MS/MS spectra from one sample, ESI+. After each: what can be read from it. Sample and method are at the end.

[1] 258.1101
• 59.0599 1
• 60.0823 2
• 71.0745 1
• 82.9446 1
• 86.0975 5
• 93.9407 3
• 96.9191 2
• 98.9775 1
• 98.9878 1
• 104.1063 33 C5H14NO+
• 107.0107 1
• 124.9972 14
• 125.0204 1
• 132.0823 2
• 134.0139 1
• 139.9146 1
• 156.9332 2
• 156.9466 1
• 166.0656 4
• 176.0365 4
• 176.0597 2
• 181.0119 2
• 184.0724 9 C5H15NO4P+
• 187.0594 1
• 216.1243 1
• 223.0784 3
• 223.0864 4
• 240.1026 1
• 241.1344 1
• 241.1492 2
• 241.1787 1
• 241.2105 2
• 241.2271 1
• 258.1089 100 C8H21NO6P+ (precursor)
Result: Composition C8H21NO6P+; not identified further. Likely class: Glycerophospholipids. This scan alone may not settle the call. (p = 0.91). Eluted at 22 s.

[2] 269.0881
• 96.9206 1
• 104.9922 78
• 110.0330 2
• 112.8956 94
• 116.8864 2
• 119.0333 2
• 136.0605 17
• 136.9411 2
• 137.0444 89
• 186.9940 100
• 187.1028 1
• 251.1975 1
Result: Composition C10H13N4O5+; not identified further. Eluted at 23 s.

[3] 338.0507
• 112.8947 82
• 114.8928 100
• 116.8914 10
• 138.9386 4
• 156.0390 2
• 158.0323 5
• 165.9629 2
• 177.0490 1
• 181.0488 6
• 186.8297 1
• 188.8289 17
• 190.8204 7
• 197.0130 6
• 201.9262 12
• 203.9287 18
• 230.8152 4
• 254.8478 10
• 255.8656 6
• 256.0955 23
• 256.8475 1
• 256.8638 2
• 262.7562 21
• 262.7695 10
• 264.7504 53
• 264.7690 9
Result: Likely inorganic or metal-containing ion. (p = 0.80). Eluted at 23 s.

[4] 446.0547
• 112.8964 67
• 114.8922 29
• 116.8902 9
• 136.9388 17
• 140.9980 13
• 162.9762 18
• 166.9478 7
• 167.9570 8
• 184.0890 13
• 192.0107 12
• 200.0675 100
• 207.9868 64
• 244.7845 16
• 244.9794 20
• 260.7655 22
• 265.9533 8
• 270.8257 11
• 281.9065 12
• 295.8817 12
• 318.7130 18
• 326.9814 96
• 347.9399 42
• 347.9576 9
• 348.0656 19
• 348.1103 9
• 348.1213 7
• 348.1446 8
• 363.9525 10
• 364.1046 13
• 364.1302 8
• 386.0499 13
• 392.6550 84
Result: Likely inorganic or metal-containing ion. (p = 0.65). Eluted at 23 s.

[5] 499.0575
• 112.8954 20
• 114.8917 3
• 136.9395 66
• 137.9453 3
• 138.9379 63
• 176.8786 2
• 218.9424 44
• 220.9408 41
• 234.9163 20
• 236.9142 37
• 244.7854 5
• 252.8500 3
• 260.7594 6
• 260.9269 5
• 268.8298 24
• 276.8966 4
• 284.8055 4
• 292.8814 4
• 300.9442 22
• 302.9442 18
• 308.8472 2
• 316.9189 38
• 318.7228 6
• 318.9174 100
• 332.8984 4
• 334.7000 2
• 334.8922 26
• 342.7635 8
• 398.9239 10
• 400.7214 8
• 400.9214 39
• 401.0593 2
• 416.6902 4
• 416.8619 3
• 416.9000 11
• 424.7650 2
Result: Likely inorganic or metal-containing ion. (p = 0.80). Eluted at 23 s.

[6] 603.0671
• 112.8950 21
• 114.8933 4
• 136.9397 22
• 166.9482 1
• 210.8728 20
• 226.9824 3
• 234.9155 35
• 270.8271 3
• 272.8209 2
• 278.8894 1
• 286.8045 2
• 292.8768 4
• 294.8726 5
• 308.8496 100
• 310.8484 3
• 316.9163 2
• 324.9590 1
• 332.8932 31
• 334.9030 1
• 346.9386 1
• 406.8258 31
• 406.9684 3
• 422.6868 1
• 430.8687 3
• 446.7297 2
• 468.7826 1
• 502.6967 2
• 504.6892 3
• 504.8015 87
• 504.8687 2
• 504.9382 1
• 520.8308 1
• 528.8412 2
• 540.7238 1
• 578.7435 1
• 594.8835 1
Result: Likely inorganic or metal-containing ion. (p = 0.80). Eluted at 23 s.

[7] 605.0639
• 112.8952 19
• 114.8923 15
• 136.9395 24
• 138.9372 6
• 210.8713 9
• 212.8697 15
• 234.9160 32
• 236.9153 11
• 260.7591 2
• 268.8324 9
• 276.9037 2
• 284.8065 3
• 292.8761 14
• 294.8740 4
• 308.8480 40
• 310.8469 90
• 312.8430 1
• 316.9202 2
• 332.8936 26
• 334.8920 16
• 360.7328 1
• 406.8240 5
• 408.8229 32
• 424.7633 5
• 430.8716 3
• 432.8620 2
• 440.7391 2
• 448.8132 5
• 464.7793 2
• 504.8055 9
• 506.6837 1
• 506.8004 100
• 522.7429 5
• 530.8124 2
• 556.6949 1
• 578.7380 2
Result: Likely inorganic or metal-containing ion. (p = 0.80). Eluted at 23 s.

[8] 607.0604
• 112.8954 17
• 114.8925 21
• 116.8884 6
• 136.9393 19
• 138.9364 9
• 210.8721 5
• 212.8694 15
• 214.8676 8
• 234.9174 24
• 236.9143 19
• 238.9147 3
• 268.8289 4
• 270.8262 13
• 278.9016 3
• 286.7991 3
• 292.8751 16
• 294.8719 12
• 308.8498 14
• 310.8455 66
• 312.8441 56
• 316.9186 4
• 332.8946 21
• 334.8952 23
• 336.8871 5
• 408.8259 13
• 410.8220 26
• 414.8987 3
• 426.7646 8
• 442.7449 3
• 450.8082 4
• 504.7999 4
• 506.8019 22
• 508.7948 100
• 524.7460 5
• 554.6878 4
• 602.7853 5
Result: Likely inorganic or metal-containing ion. (p = 0.80). Eluted at 24 s.

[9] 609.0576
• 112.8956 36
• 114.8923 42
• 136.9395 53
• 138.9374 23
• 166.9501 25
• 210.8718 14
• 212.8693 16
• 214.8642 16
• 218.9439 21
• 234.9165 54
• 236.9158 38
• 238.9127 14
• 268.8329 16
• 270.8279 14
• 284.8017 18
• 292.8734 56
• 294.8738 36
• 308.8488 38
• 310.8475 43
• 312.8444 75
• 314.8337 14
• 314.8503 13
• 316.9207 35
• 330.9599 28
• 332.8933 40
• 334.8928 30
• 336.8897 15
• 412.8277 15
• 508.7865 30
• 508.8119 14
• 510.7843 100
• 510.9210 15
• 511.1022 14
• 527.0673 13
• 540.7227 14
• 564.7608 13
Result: Likely inorganic or metal-containing ion. (p = 0.80). Eluted at 24 s.

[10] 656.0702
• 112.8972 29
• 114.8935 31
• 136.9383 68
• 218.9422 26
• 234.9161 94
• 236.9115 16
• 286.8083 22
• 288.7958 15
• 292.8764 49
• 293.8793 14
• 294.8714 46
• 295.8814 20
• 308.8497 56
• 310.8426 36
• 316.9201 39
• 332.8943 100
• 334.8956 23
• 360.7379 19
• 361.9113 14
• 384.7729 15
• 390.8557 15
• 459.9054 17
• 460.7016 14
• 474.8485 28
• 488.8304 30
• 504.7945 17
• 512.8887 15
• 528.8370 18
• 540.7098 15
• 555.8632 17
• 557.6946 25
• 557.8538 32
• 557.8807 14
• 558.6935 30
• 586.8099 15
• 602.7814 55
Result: Likely inorganic or metal-containing ion. (p = 0.65). Eluted at 24 s.

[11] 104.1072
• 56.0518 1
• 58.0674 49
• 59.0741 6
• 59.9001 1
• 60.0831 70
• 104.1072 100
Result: Composition C5H14NO+; not identified further. This scan alone may not settle the call. Much of the strong signal is not assigned to this ion. Eluted at 25 s.

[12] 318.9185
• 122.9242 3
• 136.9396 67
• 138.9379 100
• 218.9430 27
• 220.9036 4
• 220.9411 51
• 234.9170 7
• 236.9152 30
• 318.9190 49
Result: Likely inorganic or metal-containing ion. (p = 0.80). Eluted at 25 s.

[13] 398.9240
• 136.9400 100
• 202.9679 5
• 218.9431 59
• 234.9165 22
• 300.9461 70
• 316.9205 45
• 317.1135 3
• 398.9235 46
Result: Likely inorganic or metal-containing ion. (p = 0.80). Eluted at 25 s.

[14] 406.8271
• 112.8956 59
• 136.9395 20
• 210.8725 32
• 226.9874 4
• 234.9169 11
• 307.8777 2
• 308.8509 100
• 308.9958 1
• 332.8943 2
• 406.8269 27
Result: Likely inorganic or metal-containing ion. (p = 0.80). Eluted at 25 s.

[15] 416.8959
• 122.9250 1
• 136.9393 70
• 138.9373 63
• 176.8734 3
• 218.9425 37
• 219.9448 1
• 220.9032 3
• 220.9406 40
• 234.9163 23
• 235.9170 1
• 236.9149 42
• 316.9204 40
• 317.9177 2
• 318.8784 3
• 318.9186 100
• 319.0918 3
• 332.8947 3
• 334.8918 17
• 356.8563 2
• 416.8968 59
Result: Likely inorganic or metal-containing ion. (p = 0.80). Eluted at 25 s.

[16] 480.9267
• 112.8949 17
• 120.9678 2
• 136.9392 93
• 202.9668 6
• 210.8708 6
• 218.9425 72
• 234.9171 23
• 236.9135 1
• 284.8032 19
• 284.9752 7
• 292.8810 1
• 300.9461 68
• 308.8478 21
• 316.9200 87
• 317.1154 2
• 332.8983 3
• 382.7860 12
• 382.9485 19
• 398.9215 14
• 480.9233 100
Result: Likely inorganic or metal-containing ion. (p = 0.80). Eluted at 26 s.

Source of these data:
Sample origin: Mus musculus
Treatment: high-fat diet plus streptozotocin, diet reversed to control
Time: 24 weeks of age
Strain: C57BL/6
Material: sciatic nerve
Title: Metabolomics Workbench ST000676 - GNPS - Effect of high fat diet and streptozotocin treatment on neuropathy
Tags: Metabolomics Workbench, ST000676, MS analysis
